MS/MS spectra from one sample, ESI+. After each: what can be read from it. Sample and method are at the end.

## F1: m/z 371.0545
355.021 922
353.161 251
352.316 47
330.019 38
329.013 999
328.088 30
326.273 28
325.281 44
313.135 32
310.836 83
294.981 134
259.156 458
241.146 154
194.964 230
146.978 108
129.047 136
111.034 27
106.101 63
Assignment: Likely metal adduct ion. A better scan would help confirm this. tR 22.2 min.

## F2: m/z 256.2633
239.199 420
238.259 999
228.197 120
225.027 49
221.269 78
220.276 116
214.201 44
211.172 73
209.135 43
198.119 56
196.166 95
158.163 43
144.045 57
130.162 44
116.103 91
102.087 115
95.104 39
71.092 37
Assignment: Best ion formula, uncertain: C16H34NO+. Some main peaks are unassigned, so the spectrum may be mixed. tR 22.3 min.

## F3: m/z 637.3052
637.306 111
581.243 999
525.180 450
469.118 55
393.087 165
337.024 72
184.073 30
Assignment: Ranked ion formulas (unconfirmed): C29H49O15+, score 0.82. The first would be C29H48O15 as [M+H]+. Under C29H49O15+: assigned ions: 581.243 C25H41O15+, 525.180 C21H33O15+, 469.118 C17H25O15+, 393.087 C11H21O15+, 337.024 C7H13O15+. Losses from the precursor: C4H8 to 581.243. tR 22.4 min.

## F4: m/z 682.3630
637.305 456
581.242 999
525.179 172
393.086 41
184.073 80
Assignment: Ranked ion formulas (unconfirmed): C35H58NO8P2+, score 0.24. Losses from the precursor: C2H7N to 637.305. tR 22.4 min.

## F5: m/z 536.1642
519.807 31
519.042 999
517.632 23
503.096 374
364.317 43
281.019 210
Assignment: Likely siloxane background ion. A better scan would help confirm this. tR 22.6 min.

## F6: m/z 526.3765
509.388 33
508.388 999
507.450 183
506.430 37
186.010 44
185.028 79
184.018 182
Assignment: Best ion formula, uncertain: C26H55NO7P+. What was isolated is the M+2 isotope of that ion. tR 22.6 min.

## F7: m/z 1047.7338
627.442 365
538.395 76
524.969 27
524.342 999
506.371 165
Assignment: Composition C52H109N2O14P2+; not identified further. A better scan would help confirm this. Some main peaks are unassigned, so the spectrum may be mixed. tR 22.8 min.

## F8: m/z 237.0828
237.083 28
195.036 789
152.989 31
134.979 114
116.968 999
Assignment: Probably not a sample metabolite as such: calcium adduct ion, CaC8H21O3S+. tR 23.1 min.

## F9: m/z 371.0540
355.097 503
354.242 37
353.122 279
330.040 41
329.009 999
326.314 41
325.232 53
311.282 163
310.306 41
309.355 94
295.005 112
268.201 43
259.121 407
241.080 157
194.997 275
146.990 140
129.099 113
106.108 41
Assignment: Likely metal adduct ion. A better scan would help confirm this. tR 23.2 min.

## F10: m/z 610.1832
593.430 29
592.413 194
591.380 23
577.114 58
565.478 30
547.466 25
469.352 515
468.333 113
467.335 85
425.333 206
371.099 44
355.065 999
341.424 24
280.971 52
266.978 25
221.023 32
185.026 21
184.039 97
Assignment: Likely siloxane background ion. A better scan would help confirm this. tR 23.6 min.

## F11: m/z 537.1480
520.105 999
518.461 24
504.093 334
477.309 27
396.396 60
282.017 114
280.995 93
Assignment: Likely siloxane background ion. A better scan would help confirm this. tR 23.7 min.

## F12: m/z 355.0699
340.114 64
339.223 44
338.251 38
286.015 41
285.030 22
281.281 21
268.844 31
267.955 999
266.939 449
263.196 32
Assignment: Likely siloxane background ion. A better scan would help confirm this. tR 23.8 min.

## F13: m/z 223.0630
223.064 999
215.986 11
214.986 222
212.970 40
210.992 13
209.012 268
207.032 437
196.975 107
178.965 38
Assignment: Likely siloxane background ion. tR 23.8 min.

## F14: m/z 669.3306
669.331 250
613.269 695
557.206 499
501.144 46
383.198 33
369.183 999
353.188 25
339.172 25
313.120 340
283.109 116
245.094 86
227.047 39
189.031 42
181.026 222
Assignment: Ranked ion formulas (unconfirmed): C41H46N2NaO5+, score 0.16. Losses from the precursor: C4H8 to 613.269. tR 23.9 min.

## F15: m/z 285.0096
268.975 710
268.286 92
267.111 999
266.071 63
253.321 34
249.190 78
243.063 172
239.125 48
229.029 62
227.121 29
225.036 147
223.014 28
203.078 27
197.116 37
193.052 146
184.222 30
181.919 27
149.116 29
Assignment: Likely inorganic or metal-containing ion. A better scan would help confirm this. tR 23.9 min.

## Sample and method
Organism or sample type: Mus musculus
Acquired on: LTQ Orbitrap Velos Pro
Preparation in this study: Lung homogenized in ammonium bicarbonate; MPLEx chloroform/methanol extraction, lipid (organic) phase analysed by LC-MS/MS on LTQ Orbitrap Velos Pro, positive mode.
Sample metadata: time: 4 days; material: lung; method: lipidomics LC-MS/MS positive mode, LTQ Orbitrap Velos Pro
Title: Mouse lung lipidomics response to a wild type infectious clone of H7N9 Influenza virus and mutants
